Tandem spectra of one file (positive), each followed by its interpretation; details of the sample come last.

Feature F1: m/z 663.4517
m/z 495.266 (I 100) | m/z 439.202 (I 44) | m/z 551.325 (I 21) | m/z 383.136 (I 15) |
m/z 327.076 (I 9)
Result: The ion is C42H64O4P+. A better scan would help confirm this. Observed at 1561 s.

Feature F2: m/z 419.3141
m/z 149.023 (I 100) <C8H5O3+> | m/z 119.084 (I 12) | m/z 123.078 (I 11) | m/z 111.078 (I 9) |
m/z 171.081 (I 9) | m/z 175.098 (I 7) | m/z 121.027 (I 4) <C7H5O2+>
Result: Likely formula C26H42O4 ([M+H]+, ion C26H43O4+). Class: Benzene and substituted derivatives. Confidence 0.84. Observed at 1581 s.
Structure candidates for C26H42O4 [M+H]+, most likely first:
  0.26 Diisononyl phthalate, CC(C)CCCCCCOC(=O)c1ccccc1C(=O)OCCCCCCC(C)C
  0.08 Dinonyl phthalate, CCCCCCCCCOC(=O)c1ccccc1C(=O)OCCCCCCCCC
  0.06 Octyl decyl phthalate, CCCCCCCCCCOC(=O)c1ccccc1C(=O)OCCCCCCCC
  0.03 2-O-(5-methylhexyl) 1-O-undecyl benzene-1,2-dicarboxylate, CCCCCCCCCCCOC(=O)c1ccccc1C(=O)OCCCCC(C)C
  0.57 not listed

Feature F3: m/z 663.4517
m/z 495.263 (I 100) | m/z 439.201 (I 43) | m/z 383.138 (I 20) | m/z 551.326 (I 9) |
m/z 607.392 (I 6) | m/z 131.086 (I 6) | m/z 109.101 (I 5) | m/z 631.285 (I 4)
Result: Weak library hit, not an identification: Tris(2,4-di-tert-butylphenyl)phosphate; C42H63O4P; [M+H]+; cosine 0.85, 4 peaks. Observed at 1604 s.

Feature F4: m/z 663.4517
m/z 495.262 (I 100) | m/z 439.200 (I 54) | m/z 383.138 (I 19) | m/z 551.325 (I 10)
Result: Ranked ion formulas (unconfirmed): C44H59N2O3+ (75% of fragment height). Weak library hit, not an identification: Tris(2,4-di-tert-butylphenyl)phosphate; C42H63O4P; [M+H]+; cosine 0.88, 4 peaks. Observed at 1585 s.

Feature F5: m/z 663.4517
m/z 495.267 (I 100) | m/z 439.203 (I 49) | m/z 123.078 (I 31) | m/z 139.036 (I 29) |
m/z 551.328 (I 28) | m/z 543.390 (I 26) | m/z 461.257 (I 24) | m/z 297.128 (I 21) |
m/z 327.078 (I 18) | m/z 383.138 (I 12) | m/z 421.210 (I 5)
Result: Tentative composition C42H64O4P+. This spectrum alone may not be enough to confirm it. Observed at 1616 s.

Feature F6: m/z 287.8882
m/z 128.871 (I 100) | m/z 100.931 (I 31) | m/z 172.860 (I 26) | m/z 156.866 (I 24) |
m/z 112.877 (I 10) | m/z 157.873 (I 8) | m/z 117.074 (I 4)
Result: Reads as inorganic or metal-containing ion. Confidence 0.80. Observed at 1621 s.

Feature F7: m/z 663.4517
m/z 495.263 (I 100) <C30H40O4P+> | m/z 439.201 (I 79) <C26H32O4P+> | m/z 383.139 (I 29) <C22H24O4P+> | m/z 551.324 (I 28) <C34H48O4P+> |
m/z 123.040 (I 10) | m/z 183.116 (I 6) <C14H15+> | m/z 109.102 (I 6) | m/z 363.172 (I 5) <C27H23O+>
Result: Likely Tris(2,4-di-tert-butylphenyl)phosphate, CC(C)(C)c1ccc(OP(=O)(Oc2ccc(C(C)(C)C)cc2C(C)(C)C)Oc2ccc(C(C)(C)C)cc2C(C)(C)C)c(C(C)(C)C)c1 or a close isomer (C42H63O4P, [M+H]+). Class: Organic phosphoric acids and derivatives. Confidence 0.74. Observed at 1556 s.
Structure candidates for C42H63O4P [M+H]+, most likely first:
  0.29 Tris(2,4-di-tert-butylphenyl)phosphate, CC(C)(C)c1ccc(OP(=O)(Oc2ccc(C(C)(C)C)cc2C(C)(C)C)Oc2ccc(C(C)(C)C)cc2C(C)(C)C)c(C(C)(C)C)c1
  0.05 tris(3,5-ditert-butylphenyl) phosphate, CC(C)(C)c1cc(OP(=O)(Oc2cc(C(C)(C)C)cc(C(C)(C)C)c2)Oc2cc(C(C)(C)C)cc(C(C)(C)C)c2)cc(C(C)(C)C)c1
  0.05 tris[2-(2,4,4-trimethylpentan-2-yl)phenyl] phosphate, CC(C)(C)CC(C)(C)c1ccccc1OP(=O)(Oc1ccccc1C(C)(C)CC(C)(C)C)Oc1ccccc1C(C)(C)CC(C)(C)C
  0.61 not listed

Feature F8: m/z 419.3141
m/z 149.022 (I 100) <C8H5O3+> | m/z 123.040 (I 17) | m/z 419.311 (I 16) <C26H43O4+ (precursor)> | m/z 121.027 (I 9) <C7H5O2+>
Result: [M+H]+ of C26H42O4; a weak lead is Diisononyl phthalate, CC(C)CCCCCCOC(=O)c1ccccc1C(=O)OCCCCCCC(C)C or something close to it. Class: Benzene and substituted derivatives. Confidence 0.64. Observed at 1594 s.
Structure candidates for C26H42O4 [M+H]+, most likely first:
  0.26 Diisononyl phthalate, CC(C)CCCCCCOC(=O)c1ccccc1C(=O)OCCCCCCC(C)C
  0.07 Dinonyl phthalate, CCCCCCCCCOC(=O)c1ccccc1C(=O)OCCCCCCCCC
  0.07 2-O-(5-methylhexyl) 1-O-undecyl benzene-1,2-dicarboxylate, CCCCCCCCCCCOC(=O)c1ccccc1C(=O)OCCCCC(C)C
  0.05 2-O-(3-methylbutyl) 1-O-tridecyl benzene-1,2-dicarboxylate, CCCCCCCCCCCCCOC(=O)c1ccccc1C(=O)OCCC(C)C
  0.05 1-O-heptyl 2-O-(9-methyldecyl) benzene-1,2-dicarboxylate, CCCCCCCOC(=O)c1ccccc1C(=O)OCCCCCCCCC(C)C
  0.50 not listed

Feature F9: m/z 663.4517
m/z 495.265 (I 100) <C30H40O4P+> | m/z 439.204 (I 49) | m/z 383.138 (I 27) <C22H24O4P+> | m/z 327.077 (I 12) <C18H16O4P+> |
m/z 551.330 (I 12) | m/z 363.165 (I 6) | m/z 137.095 (I 5) <C9H13O+> | m/z 377.239 (I 4)
Result: Tentative composition C42H64O4P+. This spectrum alone may not be enough to confirm it. Confidence 0.67. Observed at 1592 s.
Structure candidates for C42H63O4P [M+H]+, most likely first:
  0.52 Tris(2,4-di-tert-butylphenyl)phosphate, CC(C)(C)c1ccc(OP(=O)(Oc2ccc(C(C)(C)C)cc2C(C)(C)C)Oc2ccc(C(C)(C)C)cc2C(C)(C)C)c(C(C)(C)C)c1
  0.48 not listed

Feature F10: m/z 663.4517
m/z 495.265 (I 100) <C30H40O4P+> | m/z 439.200 (I 63) <C26H32O4P+> | m/z 383.137 (I 17) | m/z 551.326 (I 11) <C34H48O4P+> |
m/z 443.311 (I 11) | m/z 128.117 (I 10) | m/z 261.179 (I 9) | m/z 309.166 (I 6) |
m/z 327.077 (I 5) <C18H16O4P+> | m/z 331.191 (I 4) | m/z 155.010 (I 4) | m/z 193.082 (I 4)
Result: Tentative composition C42H64O4P+. This spectrum alone may not be enough to confirm it. Confidence 0.76. Observed at 1611 s.
Structure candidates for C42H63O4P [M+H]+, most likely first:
  0.13 Tris(2,4-di-tert-butylphenyl)phosphate, CC(C)(C)c1ccc(OP(=O)(Oc2ccc(C(C)(C)C)cc2C(C)(C)C)Oc2ccc(C(C)(C)C)cc2C(C)(C)C)c(C(C)(C)C)c1
  0.04 tris[4-(2,4,4-trimethylpentan-2-yl)phenyl] phosphate, CC(C)(C)CC(C)(C)c1ccc(OP(=O)(Oc2ccc(C(C)(C)CC(C)(C)C)cc2)Oc2ccc(C(C)(C)CC(C)(C)C)cc2)cc1
  0.03 tris(4-octylphenyl) phosphate, CCCCCCCCc1ccc(OP(=O)(Oc2ccc(CCCCCCCC)cc2)Oc2ccc(CCCCCCCC)cc2)cc1
  0.03 tris(3,5-ditert-butylphenyl) phosphate, CC(C)(C)c1cc(OP(=O)(Oc2cc(C(C)(C)C)cc(C(C)(C)C)c2)Oc2cc(C(C)(C)C)cc(C(C)(C)C)c2)cc(C(C)(C)C)c1
  0.03 tris(3,4-ditert-butylphenyl) phosphate, CC(C)(C)c1ccc(OP(=O)(Oc2ccc(C(C)(C)C)c(C(C)(C)C)c2)Oc2ccc(C(C)(C)C)c(C(C)(C)C)c2)cc1C(C)(C)C
  0.74 not listed

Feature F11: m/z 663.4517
m/z 495.264 (I 100) <C30H40O4P+> | m/z 439.203 (I 46) | m/z 551.327 (I 12) <C34H48O4P+> | m/z 327.077 (I 10) <C18H16O4P+> |
m/z 383.142 (I 8) | m/z 326.077 (I 5)
Result: Tentative composition C42H64O4P+. This spectrum alone may not be enough to confirm it. Confidence 0.78. Observed at 1590 s.
Structure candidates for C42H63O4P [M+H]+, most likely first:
  0.13 Tris(2,4-di-tert-butylphenyl)phosphate, CC(C)(C)c1ccc(OP(=O)(Oc2ccc(C(C)(C)C)cc2C(C)(C)C)Oc2ccc(C(C)(C)C)cc2C(C)(C)C)c(C(C)(C)C)c1
  0.04 tris[4-(2,4,4-trimethylpentan-2-yl)phenyl] phosphate, CC(C)(C)CC(C)(C)c1ccc(OP(=O)(Oc2ccc(C(C)(C)CC(C)(C)C)cc2)Oc2ccc(C(C)(C)CC(C)(C)C)cc2)cc1
  0.03 tris(4-octylphenyl) phosphate, CCCCCCCCc1ccc(OP(=O)(Oc2ccc(CCCCCCCC)cc2)Oc2ccc(CCCCCCCC)cc2)cc1
  0.03 tris(3,5-ditert-butylphenyl) phosphate, CC(C)(C)c1cc(OP(=O)(Oc2cc(C(C)(C)C)cc(C(C)(C)C)c2)Oc2cc(C(C)(C)C)cc(C(C)(C)C)c2)cc(C(C)(C)C)c1
  0.03 tris(3,4-ditert-butylphenyl) phosphate, CC(C)(C)c1ccc(OP(=O)(Oc2ccc(C(C)(C)C)c(C(C)(C)C)c2)Oc2ccc(C(C)(C)C)c(C(C)(C)C)c2)cc1C(C)(C)C
  0.74 not listed

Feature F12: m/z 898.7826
m/z 601.517 (I 100) <C39H69O4+> | m/z 599.496 (I 54) | m/z 111.079 (I 27) <C7H11O+> | m/z 245.226 (I 17) |
m/z 119.084 (I 14) | m/z 153.126 (I 14) <C10H17O+> | m/z 105.070 (I 14) <C8H9+> | m/z 175.148 (I 12) <C13H19+> |
m/z 123.115 (I 11) | m/z 149.132 (I 11) <C11H17+> | m/z 103.013 (I 10) | m/z 358.287 (I 10) |
m/z 339.287 (I 10) <C21H39O3+> | m/z 247.239 (I 9) | m/z 322.099 (I 8) | m/z 141.129 (I 8) |
m/z 151.071 (I 8) | m/z 107.084 (I 8) <C8H11+>
Result: Tentative composition C57H104NO6+. Observed at 1596 s.

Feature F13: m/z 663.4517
m/z 495.265 (I 100) <C30H40O4P+> | m/z 439.204 (I 46) | m/z 111.006 (I 12) | m/z 127.037 (I 8) |
m/z 383.140 (I 8) <C22H24O4P+> | m/z 607.393 (I 8) | m/z 327.080 (I 7) | m/z 551.333 (I 6) |
m/z 385.177 (I 5)
Result: Tentative composition C42H64O4P+. This spectrum alone may not be enough to confirm it. Confidence 0.68. Observed at 1606 s.
Structure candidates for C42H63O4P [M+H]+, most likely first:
  0.52 Tris(2,4-di-tert-butylphenyl)phosphate, CC(C)(C)c1ccc(OP(=O)(Oc2ccc(C(C)(C)C)cc2C(C)(C)C)Oc2ccc(C(C)(C)C)cc2C(C)(C)C)c(C(C)(C)C)c1
  0.48 not listed

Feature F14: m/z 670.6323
m/z 282.277 (I 100) <C18H36NO+> | m/z 264.268 (I 52) <C18H34N+> | m/z 300.290 (I 52) | m/z 265.245 (I 33) |
m/z 270.276 (I 18) | m/z 109.101 (I 16) <C8H13+> | m/z 322.342 (I 13) | m/z 634.613 (I 12) |
m/z 252.266 (I 11) | m/z 121.103 (I 9) | m/z 286.270 (I 8) | m/z 366.374 (I 7) |
m/z 139.113 (I 6) | m/z 652.623 (I 6) <C41H82NO4+ (H2O lost)> | m/z 135.079 (I 6) <C9H11O+>
Result: A weak lead: Cer 41:0;O4, C41H83NO5, [M+H]+. This spectrum alone may not be enough to confirm it. Confidence 0.51. Observed at 1593 s.

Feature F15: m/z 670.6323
m/z 282.278 (I 100) <C18H36NO+> | m/z 264.267 (I 41) <C18H34N+> | m/z 300.289 (I 36) <C18H38NO2+> | m/z 265.249 (I 14) |
m/z 254.285 (I 13) | m/z 652.617 (I 11) | m/z 252.271 (I 11) | m/z 422.397 (I 11) |
m/z 109.101 (I 11) <C8H13+> | m/z 121.099 (I 10) | m/z 510.273 (I 9) | m/z 125.131 (I 8) |
m/z 175.149 (I 8) | m/z 110.105 (I 8) | m/z 111.115 (I 7) | m/z 113.098 (I 7) |
m/z 634.616 (I 7) | m/z 185.078 (I 7)
Result: A weak lead: Cer 41:0;O4, C41H83NO5, [M+H]+. This spectrum alone may not be enough to confirm it. Confidence 0.56. Observed at 1592 s.

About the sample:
Organism or sample type: Oldenlandia diffusa
Acquired on: 6545 Q-TOF LC/MS
Preparation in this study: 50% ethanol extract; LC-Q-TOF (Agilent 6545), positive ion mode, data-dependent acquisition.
Extract: 50% ethanol
Material: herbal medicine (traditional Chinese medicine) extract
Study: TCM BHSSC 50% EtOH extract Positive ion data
